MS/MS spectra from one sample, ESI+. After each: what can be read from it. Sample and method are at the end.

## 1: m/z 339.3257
79.0548:15[C6H7+] 81.0704:84[C6H9+] 83.0860:88[C6H11+] 85.0652:13[C5H9O+] 85.1016:54[C6H13+] 93.0703:34[C7H9+] 95.0859:100[C7H11+] 96.0903:10 97.0652:29[C6H9O+] 97.1015:86[C7H13+] 99.0808:10[C6H11O+] 107.0857:42[C8H11+] 109.1014:73[C8H13+] 111.0806:27[C7H11O+] 111.1170:41[C8H15+] 121.1013:58[C9H13+] 123.1169:42 125.0962:22[C8H13O+] 125.1326:13[C9H17+] 135.1167:60[C10H15+] 137.1324:25[C10H17+] 139.1116:26[C9H15O+] 149.1324:49[C11H17+] 151.1480:12[C11H19+] 153.1293:20 163.1479:30[C12H19+] 167.1429:16[C11H19O+] 177.1636:22[C13H21+] 181.1585:11[C12H21O+] 191.1790:17 195.1743:9[C13H23O+] 205.1950:12 303.3037:31 304.3076:9 321.2825:12 321.3203:20
Call: A weak lead: FA 18:1 ester of butanol, C22H42O2, [M+H]+. Estimated probability 0.64. Elutes at 8.2 min.

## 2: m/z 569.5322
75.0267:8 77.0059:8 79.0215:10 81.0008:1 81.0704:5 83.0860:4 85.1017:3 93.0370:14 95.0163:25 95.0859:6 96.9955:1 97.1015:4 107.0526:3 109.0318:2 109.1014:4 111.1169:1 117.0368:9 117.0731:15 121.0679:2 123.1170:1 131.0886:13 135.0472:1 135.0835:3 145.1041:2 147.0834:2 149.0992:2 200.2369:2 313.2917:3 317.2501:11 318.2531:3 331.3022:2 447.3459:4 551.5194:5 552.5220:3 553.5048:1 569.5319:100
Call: Formula candidates: C36H73O2S+ (score 0.15, explains 83%). Fragments with one fitting formula: 111.1169 C8H15+, 109.1014 C8H13+, 97.1015 C7H13+, 95.0859 C7H11+, 85.1017 C6H13+, 83.0860 C6H11+, 81.0704 C6H9+. Elutes at 8.2 min.

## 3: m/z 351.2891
81.0704:34[C6H9+] 83.0860:21[C6H11+] 85.1017:10[C6H13+] 93.0703:10[C7H9+] 95.0859:45[C7H11+] 97.0652:6[C6H9O+] 97.1015:20[C7H13+] 105.0701:7[C8H9+] 107.0857:14[C8H11+] 109.1014:34[C8H13+] 111.1170:10[C8H15+] 119.0856:9[C9H11+] 121.1013:16[C9H13+] 123.0805:6[C8H11O+] 123.1169:18 133.1011:8[C10H13+] 135.1167:13[C10H15+] 137.1324:9[C10H17+] 147.1167:9[C11H15+] 149.1324:10[C11H17+] 151.1482:5[C11H19+] 161.1323:6[C12H17+] 163.1481:6[C12H19+] 167.9935:100 168.9968:8 177.1635:5[C13H21+] 222.0039:28 240.0144:42 277.2902:5[C20H37+] 287.2728:9[C21H35+] 305.2832:17[C21H37O+] 333.2805:25[C22H37O2+] 333.3167:8 334.2834:8 335.2937:10 351.2896:16[precursor]
Call: The ion is C22H39O3+. Estimated probability 0.98. Elutes at 8.2 min.

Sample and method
MS platform: Q Exactive
Study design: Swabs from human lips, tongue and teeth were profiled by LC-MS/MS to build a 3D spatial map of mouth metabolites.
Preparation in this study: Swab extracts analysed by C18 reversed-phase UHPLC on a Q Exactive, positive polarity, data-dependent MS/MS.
Method: C18 RP-UHPLC, Q Exactive, positive mode
Run type: standard
Study: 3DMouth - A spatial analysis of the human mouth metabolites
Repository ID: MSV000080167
